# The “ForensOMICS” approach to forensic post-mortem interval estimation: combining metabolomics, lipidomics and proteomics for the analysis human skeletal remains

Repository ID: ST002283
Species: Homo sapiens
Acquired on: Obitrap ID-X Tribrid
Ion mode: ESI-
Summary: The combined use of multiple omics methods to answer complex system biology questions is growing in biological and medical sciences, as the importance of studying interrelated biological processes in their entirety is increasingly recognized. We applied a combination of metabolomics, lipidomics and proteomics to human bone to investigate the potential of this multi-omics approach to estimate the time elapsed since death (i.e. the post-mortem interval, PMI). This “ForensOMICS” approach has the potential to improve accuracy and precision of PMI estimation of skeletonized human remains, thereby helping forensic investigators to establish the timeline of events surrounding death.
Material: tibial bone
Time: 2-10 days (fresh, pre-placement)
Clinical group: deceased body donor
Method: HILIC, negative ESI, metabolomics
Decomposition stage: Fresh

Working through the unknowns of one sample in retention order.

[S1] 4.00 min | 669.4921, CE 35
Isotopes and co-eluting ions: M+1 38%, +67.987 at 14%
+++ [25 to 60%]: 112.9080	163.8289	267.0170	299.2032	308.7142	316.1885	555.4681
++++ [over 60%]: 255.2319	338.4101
Best ion formula, uncertain: C38H69O9-. A better scan would help confirm this.

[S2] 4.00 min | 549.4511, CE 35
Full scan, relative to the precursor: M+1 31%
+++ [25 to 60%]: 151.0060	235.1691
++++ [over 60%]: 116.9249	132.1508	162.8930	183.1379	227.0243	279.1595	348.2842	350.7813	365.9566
Ion formula C34H61O5-; adduct and structure open. A better scan would help confirm this. Much of the strong signal is not assigned to this ion.

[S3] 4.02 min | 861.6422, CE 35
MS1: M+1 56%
+ [up to 5%]: 90.9243	91.9822	99.0082 [C4H3O3-]	101.1175	102.9187	104.0128	119.0478	148.9226	242.0064 [C9H6O8-•]
++ [5 to 25%]: 125.0966 [C8H13O-]	157.1123	163.1128 [C11H15O-]	181.1227 [C11H17O2-]	207.1014 [C12H15O3-]	225.1121 [C12H17O4-]	254.8615	281.2471 [C18H33O2-]	297.2417 [C18H33O3-]	597.3990 [C33H57O9-]	694.1310	761.1611
++++ [over 60%]: 861.6415 [precursor]
Best ion formula, uncertain: C51H89O10-.

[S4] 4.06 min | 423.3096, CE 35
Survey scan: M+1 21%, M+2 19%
++ [5 to 25%]: 65.0391 [C5H5-]	99.0087 [C4H3O3-]	184.9435	331.4028	377.1059
+++ [25 to 60%]: 81.0340 [C5H5O-]	423.3102 [precursor]
++++ [over 60%]: 109.0289 [C6H5O2-]
Best ion formula, uncertain: C25H43O5-.

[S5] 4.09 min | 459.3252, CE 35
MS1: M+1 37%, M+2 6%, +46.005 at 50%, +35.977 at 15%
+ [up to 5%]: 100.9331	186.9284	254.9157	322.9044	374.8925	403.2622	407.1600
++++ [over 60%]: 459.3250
Best ion formula, uncertain: C32H43O2-. Another ion of the same compound would help confirm this.

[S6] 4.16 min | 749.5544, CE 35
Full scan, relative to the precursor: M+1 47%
+ [up to 5%]: 95.0497 [C6H7O-]	148.0684	151.8561	224.9208	297.2405	368.9904	414.3546	539.3521	574.4701	706.7587
++ [5 to 25%]: 97.0652 [C6H9O-]	113.0236 [C5H5O3-]	187.0965 [C9H15O4-]	243.1225 [C12H19O5-]	255.2313 [C16H31O2-]	261.1331 [C12H21O6-]	267.1945 [C16H27O3-]	269.2097	281.2468 [C18H33O2-]	295.2258 [C18H31O3-]	471.3303 [C26H47O7-]	499.3602 [C28H51O7-]	511.3266
+++ [25 to 60%]: 125.0964 [C8H13O-]
++++ [over 60%]: 749.5544 [precursor]
Best ion formula, uncertain: C44H77O9-.

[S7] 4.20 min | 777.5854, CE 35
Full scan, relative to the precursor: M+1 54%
+ [up to 5%]: 97.0652 [C6H9O-]	105.0442	123.0808 [C8H11O-]	129.8806	146.0548	150.8516	157.8419	225.1121	251.1999	255.2306	279.2314 [C18H31O2-]	295.2265 [C18H31O3-]	365.7274	539.3591	730.9565
++ [5 to 25%]: 187.0963 [C9H15O4-]	243.1222 [C12H19O5-]	253.2157 [C16H29O2-]	261.1329 [C12H21O6-]	269.2106 [C16H29O3-]	281.2469 [C18H33O2-]	297.2418 [C18H33O3-]	497.3459 [C28H49O7-]	513.3400 [C28H49O8-]	525.3771 [C30H53O7-]	541.3726 [C30H53O8-]
+++ [25 to 60%]: 125.0963 [C8H13O-]
++++ [over 60%]: 777.5856 [precursor]
Best ion formula, uncertain: C46H81O9-.

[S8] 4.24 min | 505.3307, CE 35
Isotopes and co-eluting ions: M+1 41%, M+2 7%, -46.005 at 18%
+ [up to 5%]: 70.6223	156.5838	186.0829	248.6483	319.4065	364.3719
++ [5 to 25%]: 173.4015	173.4111
++++ [over 60%]: 459.3249 [C32H43O2-]
Ion formula C33H45O4-; adduct and structure open.

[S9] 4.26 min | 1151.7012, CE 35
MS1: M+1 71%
+ [up to 5%]: 126.0554 [C6H8NO2-]	127.9661	127.9706	148.1128 [C10H14N-]	169.1437	205.9656	530.4328	536.5028	572.4883	987.7633
++ [5 to 25%]: 290.0864 [C11H16NO8-]
++++ [over 60%]: 1151.7007 [precursor]
Likely formula C57H104N2O21 ([M-H]-, ion C57H103N2O21-).
Possible structures for C57H104N2O21 [M-H]- (probability): GM3 d18:1/16:0, CCCCCCCCCCCCCC=CC(O)C(COC1OC(CO)C(OC2OC(CO)C(O)C(OC3(C(=O)O)CC(O)C(NC(C)=O)C(C(O)C(O)CO)O3)C2O)C(O)C1O)NC(=O)CCCCCCCCCCCCCCC, p=0.30; GM3 d20:1/14:0, CCCCCCCCCCCCCCCC=CC(O)C(COC1OC(CO)C(OC2OC(CO)C(O)C(OC3(C(=O)O)CC(O)C(NC(C)=O)C(C(O)C(O)CO)O3)C2O)C(O)C1O)NC(=O)CCCCCCCCCCCCC, p=0.09; GM3 d20:0/14:1, CCCCC=CCCCCCCCC(=O)NC(COC1OC(CO)C(OC2OC(CO)C(O)C(OC3(C(=O)O)CC(O)C(NC(C)=O)C(C(O)C(O)CO)O3)C2O)C(O)C1O)C(O)CCCCCCCCCCCCCCCCC, p=0.05; CCCCCC=CCCCCCCCC(=O)NC(COC1OC(CO)C(OC2OC(CO)C(O)C(OC3(C(=O)O)CC(O)C(NC(C)=O)C(C(O)C(O)CO)O3)C2O)C(O)C1O)C(O)CCCCCCCCCCCCCCCC, p=0.03; GM3 d18:0/16:1, CCCCCCC=CCCCCCCCC(=O)NC(COC1OC(CO)C(OC2OC(CO)C(O)C(OC3(C(=O)O)CC(O)C(NC(C)=O)C(C(O)C(O)CO)O3)C2O)C(O)C1O)C(O)CCCCCCCCCCCCCCC, p=0.03; not listed, p=0.50

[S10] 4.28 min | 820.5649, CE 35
+ [up to 5%]: 91.8923	120.8340
++ [5 to 25%]: 99.0317	109.0817	123.1305	125.0964 [C8H13O-]	126.1001	126.8512	187.0963 [C9H15O4-]	208.0169	279.2328	363.9767	381.4507	489.7836
+++ [25 to 60%]: 255.2313 [C16H31O2-]	297.2420 [C18H33O3-]
++++ [over 60%]: 760.5461 [C41H79NO9P-]
Best ion formula, uncertain: C43H83NO11P-. The spectrum may be mixed.

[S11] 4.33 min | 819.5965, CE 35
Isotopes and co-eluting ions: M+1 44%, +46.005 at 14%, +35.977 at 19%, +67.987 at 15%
++ [5 to 25%]: 89.8994	97.0655 [C6H9O-]	110.0372	133.1495	134.9207	144.9987 [CH5O8-]	150.0686 [C9H10O2-•]	255.2323 [C16H31O2-]	295.2256 [C18H31O3-]	452.9478	468.3192	490.6762	525.3794	580.9191	716.4380	801.5858 [C48H81O9-]
+++ [25 to 60%]: 187.0966 [C9H15O4-]	243.1218 [C12H19O5-]	261.1335 [C12H21O6-]	293.2109 [C18H29O3-]	537.3405 [C30H49O8-]	819.5901 [precursor]
++++ [over 60%]: 125.0964 [C8H13O-]	281.2471 [C18H33O2-]	759.5336
Best ion formula, uncertain: C48H83O10-.

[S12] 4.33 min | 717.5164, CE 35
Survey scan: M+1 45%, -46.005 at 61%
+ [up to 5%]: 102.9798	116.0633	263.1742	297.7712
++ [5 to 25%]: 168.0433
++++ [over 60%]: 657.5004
Best ion formula, uncertain: C38H74N2O8P-.

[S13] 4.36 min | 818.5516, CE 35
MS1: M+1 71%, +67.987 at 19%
++ [5 to 25%]: 121.8561	135.9583	167.1306	185.1853	189.9273	289.6812	344.8579	358.0070	361.1302	533.1904	550.0889	597.5661
+++ [25 to 60%]: 255.2317 [C16H31O2-]	295.2263 [C18H31O3-]
++++ [over 60%]: 758.5314 [C41H77NO9P-]
Probably PC 34:2;O, C42H80NO9P, as [M+HCOO]-.

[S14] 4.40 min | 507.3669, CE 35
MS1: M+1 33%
++ [5 to 25%]: 93.0622	111.0082 [C5H3O3-]	143.0525	179.9191	199.8687	270.1729	319.9345	450.2954 [C26H42O6-•]
+++ [25 to 60%]: 101.0602 [C5H9O2-]	149.0963 [C10H13O-]	461.3380
++++ [over 60%]: 193.0858 [C11H13O3-]	463.3778 [C29H51O4-]
Ion formula C30H51O6-; adduct and structure open. A better scan would help confirm this.

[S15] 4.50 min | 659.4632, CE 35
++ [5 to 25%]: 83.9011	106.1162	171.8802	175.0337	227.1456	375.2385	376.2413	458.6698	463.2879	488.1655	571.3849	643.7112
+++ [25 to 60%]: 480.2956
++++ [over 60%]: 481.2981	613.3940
Best ion formula, uncertain: C36H68O8P-. Another ion of the same compound would help confirm this. Much of the strong signal is not assigned to this ion. The spectrum may be mixed.

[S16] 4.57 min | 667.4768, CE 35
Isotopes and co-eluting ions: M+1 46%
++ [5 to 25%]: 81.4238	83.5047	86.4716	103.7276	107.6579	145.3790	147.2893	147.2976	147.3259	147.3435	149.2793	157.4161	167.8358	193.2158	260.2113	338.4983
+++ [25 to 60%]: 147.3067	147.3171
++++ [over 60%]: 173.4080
Best ion formula, uncertain: C38H67O9-. Another ion of the same compound would help confirm this. Much of the strong signal is not assigned to this ion.
